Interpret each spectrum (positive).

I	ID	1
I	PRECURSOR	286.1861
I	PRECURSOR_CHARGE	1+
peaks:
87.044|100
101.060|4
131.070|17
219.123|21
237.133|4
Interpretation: C11H28NO7+; most likely C11H24O7 as [M+NH4]+. No structure assigned. Retention 165 s.
Structure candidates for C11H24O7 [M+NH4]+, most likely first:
  COC(O)COCCOCCOCCOCCO, p=0.15
  other, p=0.85
Annotated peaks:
  87.044 C4H7O2+
  101.060 C5H9O2+
  131.070 C6H11O3+
  219.123 C10H19O5+
  237.133 C10H21O6+

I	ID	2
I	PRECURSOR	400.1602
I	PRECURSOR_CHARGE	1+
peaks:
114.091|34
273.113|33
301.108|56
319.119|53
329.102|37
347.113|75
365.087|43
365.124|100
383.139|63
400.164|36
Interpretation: Ion formula C18H26NO9+; adduct and structure open. Retention 167 s.
Annotated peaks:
  273.113 C16H17O4+
  301.108 C17H17O5+
  319.119 C17H19O6+
  329.102 C18H17O6+
  347.113 C18H19O7+
  400.164 C18H26NO9+ (precursor)

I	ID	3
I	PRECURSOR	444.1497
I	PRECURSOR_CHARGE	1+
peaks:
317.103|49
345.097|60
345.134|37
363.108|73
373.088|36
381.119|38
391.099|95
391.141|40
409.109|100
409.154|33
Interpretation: Ion formula C19H26NO11+; adduct and structure open. Retention 167 s.
Annotated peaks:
  317.103 C17H17O6+
  345.097 C18H17O7+
  363.108 C18H19O8+
  381.119 C18H21O9+

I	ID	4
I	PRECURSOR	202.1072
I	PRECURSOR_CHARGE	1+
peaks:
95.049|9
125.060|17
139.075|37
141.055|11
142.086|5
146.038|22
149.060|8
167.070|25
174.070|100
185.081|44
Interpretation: Mass differences fit NH3 to 185.081, H2O + NH3 to 167.070. Fragments with one fitting formula: 141.055 C7H9O3+, 139.075 C8H11O2+, 125.060 C7H9O2+, 95.049 C6H7O+. Retention 168 s.

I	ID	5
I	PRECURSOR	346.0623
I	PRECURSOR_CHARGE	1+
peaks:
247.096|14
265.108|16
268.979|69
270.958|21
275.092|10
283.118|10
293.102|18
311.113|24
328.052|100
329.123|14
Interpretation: Reads as metal adduct ion. Retention 168 s.

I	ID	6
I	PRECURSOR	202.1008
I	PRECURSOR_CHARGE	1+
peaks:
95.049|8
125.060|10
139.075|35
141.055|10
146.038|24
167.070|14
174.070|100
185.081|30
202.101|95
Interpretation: C8H16N3OS+; most likely C8H15N3OS as [M+H]+. No structure assigned. This scan alone may not settle the call. Retention 169 s.
Annotated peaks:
  95.049 C6H7O+
  146.038 C4H8N3OS+
  174.070 C6H12N3OS+
  202.101 C8H16N3OS+ (precursor)

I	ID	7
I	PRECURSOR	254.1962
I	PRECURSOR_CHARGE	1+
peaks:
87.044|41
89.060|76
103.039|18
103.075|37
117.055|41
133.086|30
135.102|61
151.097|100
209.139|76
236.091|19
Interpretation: C11H28NO5+; most likely C11H24O5 as [M+NH4]+. No structure assigned. Retention 172 s.
Annotated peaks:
  87.044 C4H7O2+
  89.060 C4H9O2+
  103.039 C4H7O3+
  103.075 C5H11O2+
  117.055 C5H9O3+
  133.086 C6H13O3+
  135.102 C6H15O3+
  151.097 C6H15O4+
  209.139 C9H21O5+

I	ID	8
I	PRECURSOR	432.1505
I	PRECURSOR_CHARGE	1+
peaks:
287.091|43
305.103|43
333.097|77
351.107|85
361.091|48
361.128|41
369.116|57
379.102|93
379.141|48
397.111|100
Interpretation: C18H26NO11+; most likely C18H22O11 as [M+NH4]+. No structure assigned. Retention 173 s.
Annotated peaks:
  287.091 C16H15O5+
  305.103 C16H17O6+
  333.097 C17H17O7+
  351.107 C17H19O8+
  361.091 C18H17O8+
  379.102 C18H19O9+

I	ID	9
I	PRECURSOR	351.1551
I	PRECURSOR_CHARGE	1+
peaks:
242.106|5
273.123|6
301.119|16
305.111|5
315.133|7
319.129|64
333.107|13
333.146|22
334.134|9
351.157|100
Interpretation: Ion formula probably C17H23N2O6+. Retention 174 s.
Annotated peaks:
  273.123 C15H17N2O3+
  301.119 C16H17N2O4+
  319.129 C16H19N2O5+
  351.157 C17H23N2O6+ (precursor)

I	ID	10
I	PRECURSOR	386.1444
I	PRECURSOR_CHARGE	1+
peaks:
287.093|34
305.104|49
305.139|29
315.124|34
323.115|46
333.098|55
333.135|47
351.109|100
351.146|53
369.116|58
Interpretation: Ion formula C17H24NO9+; adduct and structure open. This scan alone may not settle the call. Retention 174 s.

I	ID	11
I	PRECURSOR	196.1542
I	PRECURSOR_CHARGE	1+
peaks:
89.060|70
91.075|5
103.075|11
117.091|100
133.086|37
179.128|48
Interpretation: [M+NH4]+ of C8H18O4, probably 2-[2-(2-Ethoxyethoxy)ethoxy]ethanol, CCOCCOCCOCCO. Likely class: Organooxygen compounds. Retention 179 s.
Structure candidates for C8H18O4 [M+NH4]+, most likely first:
  2-[2-(2-Ethoxyethoxy)ethoxy]ethanol, CCOCCOCCOCCO, p=0.73
  other, p=0.27
Annotated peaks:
  89.060 C4H9O2+
  91.075 C4H11O2+
  103.075 C5H11O2+ (piece *COCCOCC)
  117.091 C6H13O2+ (piece *CCOCCOCC)
  133.086 C6H13O3+
  179.128 C8H19O4+

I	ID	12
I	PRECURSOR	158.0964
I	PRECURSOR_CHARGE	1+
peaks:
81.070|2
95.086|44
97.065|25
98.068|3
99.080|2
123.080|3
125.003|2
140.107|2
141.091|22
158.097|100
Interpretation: Ion formula probably C11H12N+. Retention 180 s.

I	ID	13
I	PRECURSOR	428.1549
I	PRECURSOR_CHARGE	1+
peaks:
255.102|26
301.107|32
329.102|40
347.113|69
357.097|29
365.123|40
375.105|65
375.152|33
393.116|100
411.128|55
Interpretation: Ion formula C19H26NO10+; adduct and structure open. Retention 180 s.
Annotated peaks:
  255.102 C16H15O3+
  301.107 C17H17O5+
  329.102 C18H17O6+
  347.113 C18H19O7+
  357.097 C19H17O7+
  365.123 C18H21O8+
  375.152 C16H25NO9+•
  411.128 C19H23O10+

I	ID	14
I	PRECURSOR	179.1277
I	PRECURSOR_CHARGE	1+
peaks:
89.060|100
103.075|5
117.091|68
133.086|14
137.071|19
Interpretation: [M+H]+ of C8H18O4; best candidate, uncertain: 2-[2-(2-Ethoxyethoxy)ethoxy]ethanol, CCOCCOCCOCCO. Likely class: Organooxygen compounds. Retention 181 s.
Structure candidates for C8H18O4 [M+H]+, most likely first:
  2-[2-(2-Ethoxyethoxy)ethoxy]ethanol, CCOCCOCCOCCO, p=0.59
  2-(2-(2-ethoxyethoxy)ethoxy)ethanol, COCCOCCOCCOC, p=0.10
  other, p=0.31
Annotated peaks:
  89.060 C4H9O2+
  103.075 C5H11O2+
  117.091 C6H13O2+
  133.086 C6H13O3+

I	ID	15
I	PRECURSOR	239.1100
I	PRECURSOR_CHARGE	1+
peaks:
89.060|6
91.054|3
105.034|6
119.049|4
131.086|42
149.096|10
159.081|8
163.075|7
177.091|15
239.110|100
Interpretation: Ion formula probably C13H19O2S+. The call may need more than this one scan. Retention 181 s.
Annotated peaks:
  91.054 C7H7+
  105.034 C7H5O+
  119.049 C8H7O+
  131.086 C10H11+
  149.096 C10H13O+
  159.081 C11H11O+
  163.075 C10H11O2+
  177.091 C11H13O2+
  239.110 C13H19O2S+ (precursor)

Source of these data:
Source given for the study: environmental samples
Mass spectrometer: Q Exactive
Study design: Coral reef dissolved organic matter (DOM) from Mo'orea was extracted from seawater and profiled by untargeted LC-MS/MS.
Setting: coral reef, Mo'orea
Method: Q Exactive LC-MS/MS, PPL extract
Material: seawater DOM (PPL extract)
Study: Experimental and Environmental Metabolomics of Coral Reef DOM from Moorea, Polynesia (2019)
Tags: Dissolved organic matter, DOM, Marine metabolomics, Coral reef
